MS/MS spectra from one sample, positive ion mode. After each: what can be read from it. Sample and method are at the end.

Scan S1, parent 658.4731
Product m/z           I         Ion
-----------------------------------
    89.0597         157   C4H9O2+
   133.0861          88  C6H13O3+
   227.2004        1000 C14H27O2+
   228.2038         150
-> Tentatively CCCCCCCCCCCC(=O)OCCOCCOCCOCCOCCOCCOCCOCCOCCOCCO or a related isomer (C32H64O12, [M+NH4]+). RT = 342 s.
Ranked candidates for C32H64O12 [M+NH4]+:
- CCCCCCCCCCCC(=O)OCCOCCOCCOCCOCCOCCOCCOCCOCCOCCO, p=0.69
- none of these, p=0.31

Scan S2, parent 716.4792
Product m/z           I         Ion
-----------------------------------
    87.0441          26
    89.0597         110   C4H9O2+
    91.8881          41
   103.0390         143   C4H7O3+
   105.0700          32
   133.0862          77  C6H13O3+
   227.2004        1000 C14H27O2+
   228.2037         151
   271.2271          26
   667.4315          22
-> Tentatively CCCCCCCCCCCC(=O)OCCOCCOCCOCCOCCOCCOCCOCCOCCOCCOCC(=O)O or a related isomer (C34H66O14, [M+NH4]+). Likely class: Carboxylic acids and derivatives. RT = 342 s.
Ranked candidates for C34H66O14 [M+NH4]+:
- CCCCCCCCCCCC(=O)OCCOCCOCCOCCOCCOCCOCCOCCOCCOCCOCC(=O)O, p=0.63
- none of these, p=0.37

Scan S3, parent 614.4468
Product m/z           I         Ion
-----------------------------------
    89.0597         135   C4H9O2+
   133.0861          69  C6H13O3+
   227.2004        1000 C14H27O2+
   228.2038         158
-> Tentatively CCCCCCCCCCCC(=O)OCCOCCOCCOCCOCCOCCOCCOCCOCCO or a related isomer (C30H60O11, [M+NH4]+). RT = 342 s.
Ranked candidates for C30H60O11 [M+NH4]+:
- CCCCCCCCCCCC(=O)OCCOCCOCCOCCOCCOCCOCCOCCOCCO, p=0.62
- none of these, p=0.38

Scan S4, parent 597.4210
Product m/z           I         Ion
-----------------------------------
    57.0703          25
    89.0597         118   C4H9O2+
   133.0862          61  C6H13O3+
   227.2005        1000 C14H27O2+
   228.2039         150
-> [M+H]+ of C30H60O11; probably CCCCCCCCCCCC(=O)OCCOCCOCCOCCOCCOCCOCCOCCOCCO or a near isomer. RT = 343 s.
Ranked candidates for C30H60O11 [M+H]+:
- CCCCCCCCCCCC(=O)OCCOCCOCCOCCOCCOCCOCCOCCOCCO, p=0.70
- none of these, p=0.30

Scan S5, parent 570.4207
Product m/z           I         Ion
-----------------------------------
    57.0703          20
    89.0596         114   C4H9O2+
   133.0860          51  C6H13O3+
   227.2003        1000 C14H27O2+
   228.2037         155
-> [M+NH4]+ of C28H56O10; probably CCCCCCCCCCCC(=O)OCCOCCOCCOCCOCCOCCOCCOCCO or a near isomer. RT = 343 s.
Ranked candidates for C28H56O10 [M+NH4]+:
- CCCCCCCCCCCC(=O)OCCOCCOCCOCCOCCOCCOCCOCCO, p=0.76
- none of these, p=0.24

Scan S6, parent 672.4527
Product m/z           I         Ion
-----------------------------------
    89.0596         101   C4H9O2+
   103.0390         148   C4H7O3+
   133.0861          57  C6H13O3+
   227.2003        1000 C14H27O2+
   228.2037         178
-> [M+NH4]+ of C32H62O13; probably CCCCCCCCCCCC(=O)OCCOCCOCCOCCOCCOCCOCCOCCOCCOCC(=O)O or a near isomer. Likely class: Carboxylic acids and derivatives. RT = 344 s.
Ranked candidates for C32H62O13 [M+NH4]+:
- CCCCCCCCCCCC(=O)OCCOCCOCCOCCOCCOCCOCCOCCOCCOCC(=O)O, p=0.74
- none of these, p=0.26

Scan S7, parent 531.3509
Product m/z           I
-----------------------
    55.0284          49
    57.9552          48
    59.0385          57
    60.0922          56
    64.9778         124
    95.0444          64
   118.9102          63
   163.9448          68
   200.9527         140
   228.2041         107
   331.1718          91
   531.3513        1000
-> Best ion formula, uncertain: C26H52NaO9+. This ion alone may not settle the call. RT = 345 s

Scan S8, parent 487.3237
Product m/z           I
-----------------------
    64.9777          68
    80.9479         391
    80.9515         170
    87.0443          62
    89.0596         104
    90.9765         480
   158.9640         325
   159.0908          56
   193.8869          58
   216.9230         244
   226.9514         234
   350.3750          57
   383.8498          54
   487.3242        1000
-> Low-mass fragments fit 89.0596 C4H9O2+, 87.0443 C4H7O2+. Possible markers: 89.0596 (polyethylene glycol unit). RT = 347 s

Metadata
Organism: Homo sapiens
Acquired on: Q Exactive
Sample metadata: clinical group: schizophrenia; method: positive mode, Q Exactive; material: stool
Dataset: Schizophrenia and aging study
Repository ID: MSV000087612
